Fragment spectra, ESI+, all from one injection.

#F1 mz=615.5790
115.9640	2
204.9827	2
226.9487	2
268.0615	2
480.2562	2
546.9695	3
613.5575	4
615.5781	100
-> Likely inorganic or metal-containing ion. Confidence 0.65. It comes off at 11.8 min.

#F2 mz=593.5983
164.9930	5
248.2164	6
309.3233	22
310.3104	100 = C20H40NO+
311.3115	16
315.0966	5
327.3334	15
457.2818	6
479.8110	5
591.4265	10
-> Best ion formula, uncertain: C38H77N2O2+. The call may need more than this one scan. Confidence 0.66. It comes off at 11.8 min.
Structure candidates for C38H76N2O2 [M+H]+, most likely first: CCCCCCCCCCCCCCCCCC(=O)NCCNC(=O)CCCCCCCCCCCCCCCCC (41%); none of these (59%)

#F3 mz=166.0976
107.0649	6
123.0897	5
124.0868	100 = C6H10N3+ (loss of C2H2O)
125.0843	22
137.1068	6
138.0828	4
147.0881	4
148.0865	14 = C8H10N3+ (loss of H2O)
150.0826	5
164.1415	6
-> Likely formula C8H11N3O ([M+H]+, ion C8H12N3O+). Confidence 0.86. It comes off at 12.2 min.
Structure candidates for C8H11N3O [M+H]+, most likely first: N-(2,5-dimethylpyrimidin-4-yl)acetamide, CC(=O)Nc1nc(C)ncc1C (in silico) (9%); CC(=O)Nc1cnc(C)nc1C (in silico) (4%); CC(=O)Nc1nc(C)cnc1C (in silico) (4%); none of these (83%)

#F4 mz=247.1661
107.0608	10 = C6H7N2+
124.0867	100 = C6H10N3+
125.0913	10
148.0876	37 = C8H10N3+ (loss of C4H9N3)
149.0884	2
165.1142	14 = C8H13N4+ (loss of C4H6N2)
189.1122	6
-> Best ion formula, uncertain: C12H19N6+. Confidence 0.74. It comes off at 12.2 min.

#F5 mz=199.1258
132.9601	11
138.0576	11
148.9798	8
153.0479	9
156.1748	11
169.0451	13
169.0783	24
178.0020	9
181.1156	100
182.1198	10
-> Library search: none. No formula scored well. Precursor loses H2O to 181.1156. It comes off at 12.2 min.

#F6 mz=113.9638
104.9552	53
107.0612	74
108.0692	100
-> Likely inorganic or metal-containing ion. This scan alone may not settle the call. Confidence 0.78. It comes off at 12.4 min.

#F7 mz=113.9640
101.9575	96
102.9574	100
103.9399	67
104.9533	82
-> Likely inorganic or metal-containing ion. Confidence 0.65. It comes off at 12.4 min.

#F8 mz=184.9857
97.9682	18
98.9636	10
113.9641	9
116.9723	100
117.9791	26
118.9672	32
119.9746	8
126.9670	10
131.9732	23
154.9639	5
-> Likely inorganic or metal-containing ion. Confidence 0.80. It comes off at 12.4 min.

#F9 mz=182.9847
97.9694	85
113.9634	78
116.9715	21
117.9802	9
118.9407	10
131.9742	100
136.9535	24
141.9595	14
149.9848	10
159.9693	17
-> Likely inorganic or metal-containing ion. Confidence 0.80. It comes off at 12.6 min.

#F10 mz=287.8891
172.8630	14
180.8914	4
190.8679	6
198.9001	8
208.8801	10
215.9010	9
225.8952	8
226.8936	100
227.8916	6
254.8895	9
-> Likely inorganic or metal-containing ion. Confidence 0.80. It comes off at 12.6 min.

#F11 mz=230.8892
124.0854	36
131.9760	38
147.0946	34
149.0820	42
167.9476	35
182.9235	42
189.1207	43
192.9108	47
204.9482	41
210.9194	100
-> Likely inorganic or metal-containing ion. Confidence 0.65. It comes off at 12.7 min.

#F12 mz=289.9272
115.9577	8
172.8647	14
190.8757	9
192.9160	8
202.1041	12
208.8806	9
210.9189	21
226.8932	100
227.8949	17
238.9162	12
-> Likely inorganic or metal-containing ion. Confidence 0.80. It comes off at 12.7 min.

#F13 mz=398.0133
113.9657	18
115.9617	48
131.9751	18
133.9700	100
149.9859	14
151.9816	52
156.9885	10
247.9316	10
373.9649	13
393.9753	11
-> Likely inorganic or metal-containing ion. Confidence 0.80. It comes off at 12.8 min.

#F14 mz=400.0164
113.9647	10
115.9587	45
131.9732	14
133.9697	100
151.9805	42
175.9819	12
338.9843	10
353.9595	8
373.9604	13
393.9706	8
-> Likely inorganic or metal-containing ion. Confidence 0.80. It comes off at 13.0 min.

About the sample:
Mass spectrometer: maXis
Run type: blank
Method: positive ESI, C18, maXis qTOF
Study: BileAcid - AnimalExtracts 88 positive
Repository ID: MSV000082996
